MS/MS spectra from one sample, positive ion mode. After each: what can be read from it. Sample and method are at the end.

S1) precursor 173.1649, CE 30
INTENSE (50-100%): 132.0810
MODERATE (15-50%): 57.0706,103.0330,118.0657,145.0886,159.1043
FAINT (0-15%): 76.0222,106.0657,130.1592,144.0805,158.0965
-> Best ion formula, uncertain: C9H21N2O+. This spectrum alone may not be enough to confirm it. Some main peaks are unassigned, so the spectrum may be mixed. The spectrum may be mixed. RT 566 s.

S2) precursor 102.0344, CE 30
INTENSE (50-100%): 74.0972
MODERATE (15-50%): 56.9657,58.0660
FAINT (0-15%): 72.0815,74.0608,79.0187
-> No confident match or formula. The spectrum may be mixed. RT 563 s.

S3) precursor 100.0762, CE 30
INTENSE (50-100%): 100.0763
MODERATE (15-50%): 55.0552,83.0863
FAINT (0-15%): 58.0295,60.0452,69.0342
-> Best ion formula, uncertain: C5H10NO+. Confidence 0.88. RT 565 s.
Structure candidates for C5H9NO [M+H]+, most likely first: alpha-Valerolactam, CCCC1NC1=O (10%); other (90%)
Annotated peaks: 55.0552: C4H7+ (CH3NO lost); 58.0295: C2H4NO+ (C3H6 lost); 60.0452: C2H6NO+ (C3H4 lost); 69.0342: C4H5O+ (CH5N lost); 100.0763: precursor

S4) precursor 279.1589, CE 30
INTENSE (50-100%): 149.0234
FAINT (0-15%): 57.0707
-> [M+H]+ of C16H22O4; a weak lead is Dibutyl phthalate, CCCCOC(=O)c1ccccc1C(=O)OCCCC or something close to it. Class: Benzene and substituted derivatives. Confidence 0.68. RT 564 s.
Structure candidates for C16H22O4 [M+H]+, most likely first: Dibutyl phthalate, CCCCOC(=O)c1ccccc1C(=O)OCCCC (68%); Diisobutyl phthalate, CC(C)COC(=O)c1ccccc1C(=O)OCC(C)C (9%); other (23%)
Annotated peaks: 57.0707: C4H9+; 149.0234: C8H5O3+

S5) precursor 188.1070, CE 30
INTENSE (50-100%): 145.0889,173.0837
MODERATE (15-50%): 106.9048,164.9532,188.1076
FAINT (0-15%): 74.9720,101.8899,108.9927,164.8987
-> The ion is C12H14NO+. A better scan would help confirm this. Confidence 0.94. RT 566 s.
Annotated peaks: 145.0889: C10H11N+•; 173.0837: C11H11NO+•; 188.1076: precursor

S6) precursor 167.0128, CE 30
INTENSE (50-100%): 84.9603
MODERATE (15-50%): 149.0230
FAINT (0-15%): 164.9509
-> Reads as inorganic or metal-containing ion. Confidence 0.65. RT 565 s.

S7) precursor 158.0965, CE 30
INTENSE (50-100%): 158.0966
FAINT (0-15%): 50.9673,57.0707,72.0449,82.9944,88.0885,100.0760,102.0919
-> Best ion formula, uncertain: C11H12N+. A better scan would help confirm this. RT 564 s.

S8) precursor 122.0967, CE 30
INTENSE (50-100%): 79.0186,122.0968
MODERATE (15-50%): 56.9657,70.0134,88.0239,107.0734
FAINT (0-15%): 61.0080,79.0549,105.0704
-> C8H12N+; most likely C8H11N as [M+H]+. No structure assigned. Some main peaks are unassigned, so the spectrum may be mixed. RT 564 s.

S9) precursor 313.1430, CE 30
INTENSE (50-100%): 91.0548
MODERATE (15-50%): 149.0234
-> [M+H]+ of C19H20O4; a weak lead is Benzyl butyl phthalate, CCCCOC(=O)c1ccccc1C(=O)OCc1ccccc1 or something close to it. Class: Benzene and substituted derivatives. Confidence 0.64. RT 562 s.
Structure candidates for C19H20O4 [M+H]+, most likely first: Benzyl butyl phthalate, CCCCOC(=O)c1ccccc1C(=O)OCc1ccccc1 (64%); other (36%)
Annotated peaks: 91.0548: C7H7+; 149.0234: C8H5O3+

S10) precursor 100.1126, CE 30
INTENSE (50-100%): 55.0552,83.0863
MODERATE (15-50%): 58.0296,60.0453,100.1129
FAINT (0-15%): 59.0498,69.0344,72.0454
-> The ion is C6H14N+. A better scan would help confirm this. Confidence 0.95. The spectrum may be mixed. RT 563 s.
Annotated peaks: 55.0552: C4H7+ (C2H7N lost); 83.0863: C6H11+ (NH3 lost); 100.1129: precursor

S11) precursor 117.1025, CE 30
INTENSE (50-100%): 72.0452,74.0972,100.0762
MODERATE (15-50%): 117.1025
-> Likely 1,1-diethylurea, CCN(CC)C(N)=O (C5H12N2O, [M+H]+). Class: Organic carbonic acids and derivatives. Confidence 0.75. RT 563 s.
Structure candidates for C5H12N2O [M+H]+, most likely first: 1,1-diethylurea, CCN(CC)C(N)=O (75%); other (25%)
Annotated peaks: 72.0452: C3H6NO+ (C2H7N lost); 74.0972: C4H12N+ (HNCO lost); 100.0762: C5H10NO+ (NH3 lost); 117.1025: precursor

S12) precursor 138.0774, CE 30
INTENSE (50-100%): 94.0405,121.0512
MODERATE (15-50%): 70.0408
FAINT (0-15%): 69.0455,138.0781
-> C5H8N5+; most likely C5H7N5 as [M+H]+. No structure assigned. Confidence 0.73. The spectrum may be mixed. RT 564 s.
Annotated peaks: 69.0455: C3H5N2+ (C2H3N3 lost); 94.0405: C4H4N3+ (CH4N2 lost); 121.0512: C5H5N4+ (NH3 lost); 138.0781: precursor

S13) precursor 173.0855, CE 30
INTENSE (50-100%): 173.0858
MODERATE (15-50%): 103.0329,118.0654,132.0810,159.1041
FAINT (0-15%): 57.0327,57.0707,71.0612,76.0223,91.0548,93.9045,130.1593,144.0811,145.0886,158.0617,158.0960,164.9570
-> Best ion formula, uncertain: C6H13N4S+. RT 561 s.

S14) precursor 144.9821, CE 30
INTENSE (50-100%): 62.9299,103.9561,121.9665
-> Reads as inorganic or metal-containing ion. Confidence 0.80. RT 561 s.

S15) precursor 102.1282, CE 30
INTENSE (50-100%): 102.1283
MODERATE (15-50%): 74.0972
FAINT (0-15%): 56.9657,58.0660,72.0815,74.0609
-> Likely Triethylamine, CCN(CC)CC (C6H15N, [M+H]+). Class: Organonitrogen compounds. Confidence 0.76. RT 564 s.
Structure candidates for C6H15N [M+H]+, most likely first: Triethylamine, CCN(CC)CC (76%); other (24%)
Annotated peaks: 58.0660: C3H8N+ (C3H8 lost); 72.0815: C4H10N+ (C2H6 lost); 74.0972: C4H12N+ (C2H4 lost); 102.1283: precursor

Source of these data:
Sample origin: Homo sapiens
Mass spectrometer: Thermo Q Exactive Orbitrap
Time: 24 h
Material: cultured cells
Strain: 5637 bladder cancer cell line
Treatment: normoxia (control)
Method: positive mode, reversed phase
This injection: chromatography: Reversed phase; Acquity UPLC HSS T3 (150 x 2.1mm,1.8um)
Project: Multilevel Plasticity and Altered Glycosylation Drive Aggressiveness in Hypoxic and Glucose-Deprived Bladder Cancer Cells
